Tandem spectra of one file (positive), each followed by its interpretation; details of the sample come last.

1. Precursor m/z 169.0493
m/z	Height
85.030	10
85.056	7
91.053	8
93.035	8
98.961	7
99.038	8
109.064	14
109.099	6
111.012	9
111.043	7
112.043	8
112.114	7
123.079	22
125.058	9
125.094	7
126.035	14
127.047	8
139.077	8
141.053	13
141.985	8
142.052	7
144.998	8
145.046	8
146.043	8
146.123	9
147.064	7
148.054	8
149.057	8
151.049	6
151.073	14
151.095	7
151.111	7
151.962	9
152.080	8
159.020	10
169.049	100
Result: Composition C8H9O4+; not identified further. A better scan would help confirm this. Eluted at 2.3 min.

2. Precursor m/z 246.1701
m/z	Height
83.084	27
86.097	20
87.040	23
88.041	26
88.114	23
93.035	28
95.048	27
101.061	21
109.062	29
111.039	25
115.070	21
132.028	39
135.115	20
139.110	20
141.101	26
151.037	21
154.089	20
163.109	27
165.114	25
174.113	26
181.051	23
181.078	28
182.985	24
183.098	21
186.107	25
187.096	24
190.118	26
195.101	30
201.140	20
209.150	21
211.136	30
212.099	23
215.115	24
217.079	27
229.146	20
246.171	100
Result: Ion formula probably C12H24NO4+. Much of the strong signal is not assigned to this ion. Eluted at 2.3 min.

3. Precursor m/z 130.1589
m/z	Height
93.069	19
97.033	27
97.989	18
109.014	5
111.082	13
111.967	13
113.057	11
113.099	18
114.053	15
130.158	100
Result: Ion formula probably C8H20N+. Eluted at 2.3 min.

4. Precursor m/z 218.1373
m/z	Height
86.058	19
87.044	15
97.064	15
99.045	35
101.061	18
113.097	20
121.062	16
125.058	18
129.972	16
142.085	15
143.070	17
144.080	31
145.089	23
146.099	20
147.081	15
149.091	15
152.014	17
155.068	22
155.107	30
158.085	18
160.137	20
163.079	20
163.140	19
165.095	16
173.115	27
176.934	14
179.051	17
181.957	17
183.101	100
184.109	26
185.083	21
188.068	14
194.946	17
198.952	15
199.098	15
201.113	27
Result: Composition C10H20NO4+; not identified further. A better scan would help confirm this. Eluted at 2.3 min.

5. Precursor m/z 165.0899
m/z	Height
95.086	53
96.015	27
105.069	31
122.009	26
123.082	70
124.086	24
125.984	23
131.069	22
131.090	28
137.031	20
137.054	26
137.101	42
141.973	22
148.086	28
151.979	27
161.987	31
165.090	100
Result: Ion formula probably C10H13O2+. A better scan would help confirm this. Much of the strong signal is not assigned to this ion. Eluted at 2.4 min.

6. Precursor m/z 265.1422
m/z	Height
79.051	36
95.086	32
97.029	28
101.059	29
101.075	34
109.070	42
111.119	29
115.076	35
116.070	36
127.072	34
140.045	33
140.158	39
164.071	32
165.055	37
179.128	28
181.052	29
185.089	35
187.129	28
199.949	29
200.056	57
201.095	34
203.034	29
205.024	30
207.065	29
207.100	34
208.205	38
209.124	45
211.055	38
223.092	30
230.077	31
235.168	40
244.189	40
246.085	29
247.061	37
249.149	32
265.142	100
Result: Ion formula probably C15H21O4+. A better scan would help confirm this. Much of the strong signal is not assigned to this ion. Eluted at 2.4 min.

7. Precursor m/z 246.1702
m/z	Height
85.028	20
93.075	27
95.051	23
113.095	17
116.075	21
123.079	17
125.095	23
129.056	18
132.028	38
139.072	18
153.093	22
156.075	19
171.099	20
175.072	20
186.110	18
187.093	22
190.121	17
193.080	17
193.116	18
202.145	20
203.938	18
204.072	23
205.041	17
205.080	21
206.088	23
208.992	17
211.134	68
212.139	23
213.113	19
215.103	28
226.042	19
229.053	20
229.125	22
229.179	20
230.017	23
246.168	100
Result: Losses from the precursor: H2O + NH3 to 211.134. Small ions: 85.028 C4H5O2+. Eluted at 2.4 min.

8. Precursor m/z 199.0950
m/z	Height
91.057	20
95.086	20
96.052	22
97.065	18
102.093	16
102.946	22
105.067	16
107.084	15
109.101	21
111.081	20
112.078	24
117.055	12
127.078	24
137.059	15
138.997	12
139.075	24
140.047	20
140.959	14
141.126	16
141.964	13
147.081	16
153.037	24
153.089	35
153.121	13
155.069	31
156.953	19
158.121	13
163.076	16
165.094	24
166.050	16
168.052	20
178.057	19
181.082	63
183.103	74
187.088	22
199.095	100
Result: Losses from the precursor: CH5N to 168.052, CH2O2 to 153.089, C2H4O2 to 139.075. Small ions: 117.055 C5H9O3+, 111.081 C7H11O+, 109.101 C8H13+. Eluted at 2.4 min.

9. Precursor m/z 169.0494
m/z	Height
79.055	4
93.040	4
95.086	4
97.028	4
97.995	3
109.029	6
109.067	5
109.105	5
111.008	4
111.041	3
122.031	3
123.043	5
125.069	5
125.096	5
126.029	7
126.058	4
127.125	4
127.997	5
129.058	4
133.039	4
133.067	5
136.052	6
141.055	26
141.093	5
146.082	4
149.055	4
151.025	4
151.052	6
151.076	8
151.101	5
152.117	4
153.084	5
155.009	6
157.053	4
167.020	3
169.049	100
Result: Composition C8H9O4+; not identified further. Eluted at 2.4 min.

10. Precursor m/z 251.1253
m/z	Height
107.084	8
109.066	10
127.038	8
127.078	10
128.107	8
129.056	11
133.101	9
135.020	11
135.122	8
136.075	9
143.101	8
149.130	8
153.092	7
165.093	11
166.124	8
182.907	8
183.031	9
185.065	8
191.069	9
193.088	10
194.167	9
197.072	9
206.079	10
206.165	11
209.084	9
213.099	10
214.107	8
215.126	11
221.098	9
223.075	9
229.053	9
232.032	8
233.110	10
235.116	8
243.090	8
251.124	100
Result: Ion formula probably C12H20NaO4+. Eluted at 2.4 min.

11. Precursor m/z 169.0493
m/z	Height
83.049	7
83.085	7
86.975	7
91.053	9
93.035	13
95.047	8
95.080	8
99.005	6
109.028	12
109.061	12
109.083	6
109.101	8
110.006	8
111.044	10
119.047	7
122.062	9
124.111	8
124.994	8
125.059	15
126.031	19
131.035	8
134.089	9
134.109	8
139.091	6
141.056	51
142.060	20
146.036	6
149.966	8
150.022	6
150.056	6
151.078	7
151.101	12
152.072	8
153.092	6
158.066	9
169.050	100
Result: Ion formula probably C8H9O4+. Eluted at 2.4 min.

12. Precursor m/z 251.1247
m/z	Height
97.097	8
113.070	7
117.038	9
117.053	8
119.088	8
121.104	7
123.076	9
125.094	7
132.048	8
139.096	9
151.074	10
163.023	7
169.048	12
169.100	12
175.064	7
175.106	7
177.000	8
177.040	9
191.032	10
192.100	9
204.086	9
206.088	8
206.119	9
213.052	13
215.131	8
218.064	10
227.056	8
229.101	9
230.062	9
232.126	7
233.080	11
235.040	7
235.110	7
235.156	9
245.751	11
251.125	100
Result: Ion formula probably C12H20NaO4+. This ion alone may not settle the call. Eluted at 2.4 min.

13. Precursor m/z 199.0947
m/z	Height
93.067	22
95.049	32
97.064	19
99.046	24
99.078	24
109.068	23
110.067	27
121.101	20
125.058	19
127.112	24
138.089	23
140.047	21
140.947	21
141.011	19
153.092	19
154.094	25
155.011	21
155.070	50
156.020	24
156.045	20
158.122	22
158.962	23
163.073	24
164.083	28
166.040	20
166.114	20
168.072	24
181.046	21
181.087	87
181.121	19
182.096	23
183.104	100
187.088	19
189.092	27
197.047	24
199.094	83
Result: Losses from the precursor: 2 H2O to 163.073. Eluted at 2.4 min.

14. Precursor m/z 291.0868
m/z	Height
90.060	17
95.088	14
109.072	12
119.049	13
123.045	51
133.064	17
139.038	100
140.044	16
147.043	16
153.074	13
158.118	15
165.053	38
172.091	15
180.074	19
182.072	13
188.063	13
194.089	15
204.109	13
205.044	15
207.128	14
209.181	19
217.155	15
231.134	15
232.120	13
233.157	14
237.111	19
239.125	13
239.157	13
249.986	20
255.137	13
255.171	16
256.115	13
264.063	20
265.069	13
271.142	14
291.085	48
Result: Likely formula C15H14O6 ([M+H]+, ion C15H15O6+). Much of the strong signal is not assigned to this ion. Eluted at 2.4 min.

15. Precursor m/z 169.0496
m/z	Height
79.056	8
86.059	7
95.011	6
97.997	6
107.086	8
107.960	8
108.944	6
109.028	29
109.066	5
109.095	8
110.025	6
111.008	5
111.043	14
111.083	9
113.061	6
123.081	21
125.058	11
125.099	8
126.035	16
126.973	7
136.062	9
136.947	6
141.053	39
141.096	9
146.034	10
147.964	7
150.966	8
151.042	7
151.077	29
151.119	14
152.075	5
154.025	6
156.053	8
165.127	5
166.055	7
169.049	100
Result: Composition C8H9O4+; not identified further. Eluted at 2.4 min.

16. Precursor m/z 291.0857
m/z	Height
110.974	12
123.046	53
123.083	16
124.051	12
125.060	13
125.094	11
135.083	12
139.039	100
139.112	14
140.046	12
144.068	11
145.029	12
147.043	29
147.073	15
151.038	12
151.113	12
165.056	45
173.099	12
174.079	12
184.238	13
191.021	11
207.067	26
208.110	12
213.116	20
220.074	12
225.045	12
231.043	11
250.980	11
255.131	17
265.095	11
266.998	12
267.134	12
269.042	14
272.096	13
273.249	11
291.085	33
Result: Composition C15H15O6+; not identified further. Much of the strong signal is not assigned to this ion. Eluted at 2.5 min.

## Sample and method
Organism: Homo sapiens
MS platform: maXis
Run details: material: skin of right hand
Title: Amazon urbanization skin and environmental samples
Keywords: Amazon, skin, environment, urbanization
